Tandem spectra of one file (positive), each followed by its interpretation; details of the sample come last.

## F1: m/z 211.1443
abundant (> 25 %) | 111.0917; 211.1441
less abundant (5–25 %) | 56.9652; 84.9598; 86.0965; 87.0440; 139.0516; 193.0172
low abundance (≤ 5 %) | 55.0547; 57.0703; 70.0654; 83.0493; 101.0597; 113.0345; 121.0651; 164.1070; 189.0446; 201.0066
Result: Best ion formula, uncertain: C11H19N2O2+. It comes off at 0.9 min.
Assigned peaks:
  m/z 55.0547 C4H7+
  m/z 57.0703 C4H9+
  m/z 70.0654 C4H8N+
  m/z 83.0493 C5H7O+
  m/z 86.0965 C5H12N+
  m/z 87.0440 C4H7O2+
  m/z 101.0597 C5H9O2+
  m/z 111.0917 C6H11N2+
  m/z 113.0345 C4H5N2O2+ (C7H14 lost)
  m/z 121.0651 C8H9O+ (C3H10N2O lost)
  m/z 164.1070 C10H14NO+ (CH5NO lost)
  m/z 211.1441 C11H19N2O2+ (precursor)

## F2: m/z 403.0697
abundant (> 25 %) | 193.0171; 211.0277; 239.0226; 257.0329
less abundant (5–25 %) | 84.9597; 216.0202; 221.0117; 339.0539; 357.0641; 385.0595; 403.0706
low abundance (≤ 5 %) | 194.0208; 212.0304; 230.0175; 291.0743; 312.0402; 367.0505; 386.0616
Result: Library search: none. No formula scored well. Neutral losses: H2O to 385.0595, CH2O2 to 357.0641. It comes off at 0.9 min.

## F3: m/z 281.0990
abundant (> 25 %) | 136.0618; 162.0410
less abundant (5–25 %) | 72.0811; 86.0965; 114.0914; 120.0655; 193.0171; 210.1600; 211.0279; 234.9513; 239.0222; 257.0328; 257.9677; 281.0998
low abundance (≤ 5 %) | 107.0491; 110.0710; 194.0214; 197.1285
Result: [M+H]+ of C10H12N6O4; best candidate, uncertain: 3-hydroxy-2-(7H-purin-6-ylcarbamoylamino)butanoic acid, CC(O)C(NC(=O)Nc1ncnc2nc[nH]c12)C(=O)O. It comes off at 0.9 min.
Assigned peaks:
  m/z 72.0811 C4H10N+
  m/z 120.0655 C4H10NO3+
  m/z 136.0618 C5H6N5+
  m/z 162.0410 C6H4N5O+
  m/z 281.0998 C10H13N6O4+ (precursor)
Ranked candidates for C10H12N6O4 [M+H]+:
  3-hydroxy-2-(7H-purin-6-ylcarbamoylamino)butanoic acid, CC(O)C(NC(=O)Nc1ncnc2nc[nH]c12)C(=O)O 59%
  something else 41%

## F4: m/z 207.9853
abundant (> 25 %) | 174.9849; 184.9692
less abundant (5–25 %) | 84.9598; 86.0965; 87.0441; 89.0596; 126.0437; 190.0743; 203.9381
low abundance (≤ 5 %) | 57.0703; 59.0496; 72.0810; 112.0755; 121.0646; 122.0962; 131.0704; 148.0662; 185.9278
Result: Reads as calcium adduct ion (CaC6H6N3OS+). It comes off at 0.9 min.

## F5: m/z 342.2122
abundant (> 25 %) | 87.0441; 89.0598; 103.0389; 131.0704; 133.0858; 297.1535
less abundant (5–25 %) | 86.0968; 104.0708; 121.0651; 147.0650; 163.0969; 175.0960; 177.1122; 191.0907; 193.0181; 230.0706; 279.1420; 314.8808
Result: Tentatively CCOC(=O)COCCOCCOCCOCCOCCO or a related isomer (C14H28O8, [M+NH4]+). It comes off at 0.9 min.
Assigned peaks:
  m/z 87.0441 C4H7O2+
  m/z 89.0598 C4H9O2+
  m/z 103.0389 C4H7O3+
  m/z 121.0651 C8H9O+
  m/z 131.0704 C6H11O3+
  m/z 147.0650 C6H11O4+
  m/z 163.0969 C7H15O4+
  m/z 175.0960 C8H15O4+
  m/z 177.1122 C8H17O4+
  m/z 297.1535 C12H25O8+ (C2H7N lost)
Ranked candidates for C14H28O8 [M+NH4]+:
  CCOC(=O)COCCOCCOCCOCCOCCO 42%
  something else 58%

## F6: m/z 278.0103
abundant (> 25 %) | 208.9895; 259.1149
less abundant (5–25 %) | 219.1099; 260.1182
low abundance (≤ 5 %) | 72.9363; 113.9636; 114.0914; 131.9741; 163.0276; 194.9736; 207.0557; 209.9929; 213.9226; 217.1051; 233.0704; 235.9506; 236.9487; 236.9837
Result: Reads as iron adduct ion (FeC8H15N2O3Cl+). It comes off at 0.9 min.

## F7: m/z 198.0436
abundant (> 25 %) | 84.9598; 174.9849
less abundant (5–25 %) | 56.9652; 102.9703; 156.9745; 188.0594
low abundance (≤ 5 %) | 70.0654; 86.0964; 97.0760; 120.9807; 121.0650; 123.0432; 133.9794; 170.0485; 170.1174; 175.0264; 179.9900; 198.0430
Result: Reads as calcium adduct ion (CaC7H12NO3+). It comes off at 0.9 min.

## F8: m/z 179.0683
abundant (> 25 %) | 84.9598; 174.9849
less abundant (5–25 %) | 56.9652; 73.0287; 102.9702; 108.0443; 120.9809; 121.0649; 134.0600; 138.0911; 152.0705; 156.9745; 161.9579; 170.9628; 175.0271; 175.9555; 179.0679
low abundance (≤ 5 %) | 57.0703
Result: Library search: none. No formula scored well. Small ions: 108.0443 C6H6NO+, 73.0287 C3H5O2+. It comes off at 0.9 min.

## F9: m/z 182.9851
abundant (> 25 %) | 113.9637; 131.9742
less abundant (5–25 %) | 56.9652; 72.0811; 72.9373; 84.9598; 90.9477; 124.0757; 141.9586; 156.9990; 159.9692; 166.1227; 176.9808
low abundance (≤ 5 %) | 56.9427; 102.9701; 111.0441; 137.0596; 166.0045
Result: Likely inorganic or metal-containing ion. It comes off at 1.0 min.

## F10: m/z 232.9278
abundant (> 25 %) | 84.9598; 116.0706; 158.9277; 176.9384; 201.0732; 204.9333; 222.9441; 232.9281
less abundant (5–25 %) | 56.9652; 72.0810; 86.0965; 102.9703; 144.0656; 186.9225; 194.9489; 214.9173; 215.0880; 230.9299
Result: Likely inorganic or metal-containing ion. It comes off at 1.0 min.

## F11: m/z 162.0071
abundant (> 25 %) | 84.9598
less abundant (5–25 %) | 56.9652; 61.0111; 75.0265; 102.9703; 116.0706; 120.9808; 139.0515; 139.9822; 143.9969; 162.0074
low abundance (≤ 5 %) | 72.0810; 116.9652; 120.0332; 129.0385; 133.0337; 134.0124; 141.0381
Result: Likely metal adduct ion. It comes off at 1.0 min.

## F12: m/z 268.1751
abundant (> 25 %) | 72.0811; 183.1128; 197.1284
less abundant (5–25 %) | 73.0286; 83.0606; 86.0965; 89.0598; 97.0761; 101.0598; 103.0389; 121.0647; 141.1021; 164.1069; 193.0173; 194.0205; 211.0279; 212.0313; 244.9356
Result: Best ion formula, uncertain: C11H26NO6+. The call may need more than this one scan. It comes off at 1.0 min.

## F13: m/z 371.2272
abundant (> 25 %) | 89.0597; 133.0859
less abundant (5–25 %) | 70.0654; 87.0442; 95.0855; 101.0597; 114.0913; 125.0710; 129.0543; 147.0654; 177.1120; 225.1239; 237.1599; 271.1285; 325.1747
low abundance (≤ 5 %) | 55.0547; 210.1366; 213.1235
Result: Best ion formula, uncertain: C16H35O9+. It comes off at 1.0 min.
Assigned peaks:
  m/z 55.0547 C4H7+
  m/z 87.0442 C4H7O2+
  m/z 89.0597 C4H9O2+
  m/z 95.0855 C7H11+
  m/z 101.0597 C5H9O2+
  m/z 129.0543 C6H9O3+
  m/z 147.0654 C6H11O4+
  m/z 177.1120 C8H17O4+

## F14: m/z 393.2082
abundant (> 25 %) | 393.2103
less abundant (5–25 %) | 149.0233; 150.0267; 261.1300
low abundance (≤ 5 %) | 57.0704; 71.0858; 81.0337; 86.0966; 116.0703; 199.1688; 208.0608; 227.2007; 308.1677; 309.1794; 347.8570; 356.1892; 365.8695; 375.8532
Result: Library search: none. No formula scored well. Small ions: 116.0703 C5H10NO2+, 86.0966 C5H12N+, 81.0337 C5H5O+, 71.0858 C5H11+, 57.0704 C4H9+. It comes off at 1.0 min.

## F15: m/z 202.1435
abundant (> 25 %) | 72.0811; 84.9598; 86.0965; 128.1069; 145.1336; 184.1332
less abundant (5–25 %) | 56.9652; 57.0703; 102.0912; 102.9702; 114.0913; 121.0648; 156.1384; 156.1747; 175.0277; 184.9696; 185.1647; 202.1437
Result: C10H20NO3+; most likely C10H19NO3 as [M+H]+. No structure assigned. It comes off at 1.0 min.
Assigned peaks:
  m/z 57.0703 C4H9+
  m/z 72.0811 C4H10N+
  m/z 86.0965 C5H12N+
  m/z 102.0912 C5H12NO+
  m/z 114.0913 C6H12NO+ (C4H8O2 lost)
  m/z 121.0648 C8H9O+ (C2H11NO2 lost)
  m/z 128.1069 C7H14NO+ (C3H6O2 lost)
  m/z 156.1384 C9H18NO+ (CH2O2 lost)
  m/z 184.1332 C10H18NO2+ (H2O lost)
  m/z 202.1437 C10H20NO3+ (precursor)

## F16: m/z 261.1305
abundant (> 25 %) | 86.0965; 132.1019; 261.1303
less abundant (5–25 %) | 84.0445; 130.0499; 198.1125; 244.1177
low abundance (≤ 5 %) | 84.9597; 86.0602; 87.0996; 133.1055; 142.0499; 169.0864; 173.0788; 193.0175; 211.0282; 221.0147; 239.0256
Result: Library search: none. No formula scored well. Small ions: 132.1019 C6H14NO2+, 86.0965 C5H12N+, 84.0445 C4H6NO+. It comes off at 1.0 min.

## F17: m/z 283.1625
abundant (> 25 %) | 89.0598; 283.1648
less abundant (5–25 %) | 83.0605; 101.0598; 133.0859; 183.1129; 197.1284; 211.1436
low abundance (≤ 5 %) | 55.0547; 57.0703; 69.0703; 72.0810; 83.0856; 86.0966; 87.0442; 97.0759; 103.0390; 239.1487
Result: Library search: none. No formula scored well. Small ions: 103.0390 C4H7O3+, 101.0598 C5H9O2+, 97.0759 C5H9N2+, 89.0598 C4H9O2+, 87.0442 C4H7O2+, 86.0966 C5H12N+, 83.0856 C6H11+, 83.0605 C4H7N2+, 72.0810 C4H10N+, 69.0703 C5H9+, 57.0703 C4H9+, 55.0547 C4H7+. It comes off at 1.0 min.

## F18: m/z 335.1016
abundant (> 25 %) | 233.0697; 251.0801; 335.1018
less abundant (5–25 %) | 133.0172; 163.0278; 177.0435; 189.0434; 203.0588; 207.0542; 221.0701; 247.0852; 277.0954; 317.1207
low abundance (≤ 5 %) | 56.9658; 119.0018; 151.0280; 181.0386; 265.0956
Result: Likely metal adduct ion. It comes off at 1.0 min.

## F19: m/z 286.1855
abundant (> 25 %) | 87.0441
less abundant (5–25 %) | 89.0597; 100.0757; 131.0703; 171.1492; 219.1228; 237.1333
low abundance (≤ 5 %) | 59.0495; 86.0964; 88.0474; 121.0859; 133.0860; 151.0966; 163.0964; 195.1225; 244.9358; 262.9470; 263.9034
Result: Best ion formula, uncertain: C11H28NO7+. It comes off at 1.0 min.
Assigned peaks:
  m/z 87.0441 C4H7O2+
  m/z 89.0597 C4H9O2+
  m/z 131.0703 C6H11O3+
  m/z 219.1228 C10H19O5+ (CH9NO2 lost)
  m/z 237.1333 C10H21O6+ (CH7NO lost)
Ranked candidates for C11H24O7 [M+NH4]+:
  COC(O)COCCOCCOCCOCCO 47%
  something else 53%

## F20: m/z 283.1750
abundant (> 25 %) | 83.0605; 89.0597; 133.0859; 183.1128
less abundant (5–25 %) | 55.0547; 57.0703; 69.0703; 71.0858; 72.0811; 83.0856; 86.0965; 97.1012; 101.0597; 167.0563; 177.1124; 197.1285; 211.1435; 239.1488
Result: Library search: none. No formula scored well. Small ions: 167.0563 C6H7N4O2+, 89.0597 C4H9O2+, 86.0965 C5H12N+, 83.0856 C6H11+, 83.0605 C4H7N2+, 72.0811 C4H10N+, 71.0858 C5H11+, 69.0703 C5H9+, 57.0703 C4H9+, 55.0547 C4H7+. It comes off at 1.0 min.

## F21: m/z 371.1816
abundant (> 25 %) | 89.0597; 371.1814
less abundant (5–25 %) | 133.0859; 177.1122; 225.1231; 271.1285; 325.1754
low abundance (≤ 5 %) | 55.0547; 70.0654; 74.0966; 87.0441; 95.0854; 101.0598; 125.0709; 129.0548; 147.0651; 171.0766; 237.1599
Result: Best ion formula, uncertain: C17H27N2O7+. It comes off at 1.0 min.
Assigned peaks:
  m/z 55.0547 C4H7+
  m/z 70.0654 C4H8N+
  m/z 74.0966 C4H12N+
  m/z 87.0441 C4H7O2+
  m/z 89.0597 C4H9O2+
  m/z 95.0854 C7H11+
  m/z 101.0598 C5H9O2+
  m/z 125.0709 C6H9N2O+
  m/z 129.0548 C6H9O3+
  m/z 147.0651 C6H11O4+
  m/z 171.0766 C7H11N2O3+
  m/z 177.1122 C8H17O4+
  m/z 225.1231 C11H17N2O3+
  m/z 237.1599 C13H21N2O2+
  m/z 271.1285 C12H19N2O5+
  m/z 325.1754 C16H25N2O5+ (CH2O2 lost)
  m/z 371.1814 C17H27N2O7+ (precursor)

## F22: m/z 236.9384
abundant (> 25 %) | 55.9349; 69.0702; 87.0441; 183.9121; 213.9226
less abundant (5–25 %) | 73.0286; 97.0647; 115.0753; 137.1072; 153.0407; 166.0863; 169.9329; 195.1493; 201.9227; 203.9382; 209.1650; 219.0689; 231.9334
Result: Likely inorganic or metal-containing ion. It comes off at 1.0 min.

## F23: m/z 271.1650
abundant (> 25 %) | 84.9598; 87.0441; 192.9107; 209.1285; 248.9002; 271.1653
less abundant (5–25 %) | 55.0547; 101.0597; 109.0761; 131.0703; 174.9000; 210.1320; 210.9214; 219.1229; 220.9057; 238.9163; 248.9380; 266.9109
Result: C13H23N2O4+; most likely C13H22N2O4 as [M+H]+. No structure assigned. This scan alone may not settle the call. It comes off at 1.0 min.
Assigned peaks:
  m/z 55.0547 C4H7+
  m/z 87.0441 C4H7O2+
  m/z 101.0597 C5H9O2+
  m/z 109.0761 C6H9N2+
  m/z 131.0703 C6H11O3+
  m/z 209.1285 C11H17N2O2+ (C2H6O2 lost)
  m/z 271.1653 C13H23N2O4+ (precursor)

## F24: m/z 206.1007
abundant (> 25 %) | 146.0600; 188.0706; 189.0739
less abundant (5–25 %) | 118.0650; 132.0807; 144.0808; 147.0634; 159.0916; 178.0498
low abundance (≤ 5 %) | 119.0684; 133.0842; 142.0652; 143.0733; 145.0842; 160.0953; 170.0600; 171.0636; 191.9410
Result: [M+H]+ of C11H12N2O2, probably Tryptophan, NC(Cc1c[nH]c2ccccc12)C(=O)O. Class: Indoles and derivatives. What was isolated is the M+1 isotope of that ion. It comes off at 1.1 min.

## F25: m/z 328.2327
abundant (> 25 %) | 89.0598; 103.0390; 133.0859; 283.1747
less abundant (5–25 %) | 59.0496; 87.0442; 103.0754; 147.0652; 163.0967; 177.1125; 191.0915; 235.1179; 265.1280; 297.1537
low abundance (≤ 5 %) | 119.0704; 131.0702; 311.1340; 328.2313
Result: C14H34NO7+; most likely C14H30O7 as [M+NH4]+. No structure assigned. Class: Organooxygen compounds. It comes off at 1.1 min.
Assigned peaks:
  m/z 59.0496 C3H7O+
  m/z 87.0442 C4H7O2+
  m/z 89.0598 C4H9O2+
  m/z 103.0390 C4H7O3+
  m/z 103.0754 C5H11O2+
  m/z 131.0702 C6H11O3+
  m/z 147.0652 C6H11O4+
  m/z 163.0967 C7H15O4+
  m/z 177.1125 C8H17O4+
  m/z 283.1747 C12H27O7+ (C2H7N lost)
  m/z 328.2313 C14H34NO7+ (precursor)

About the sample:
Organism: Homo sapiens
Instrument: Q Exactive
Study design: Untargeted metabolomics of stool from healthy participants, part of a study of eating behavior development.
Material: stool
Clinical group: healthy
Method: C18 RP-UHPLC, Q Exactive, positive mode
Extract: ethanol-water (9:1)
Project: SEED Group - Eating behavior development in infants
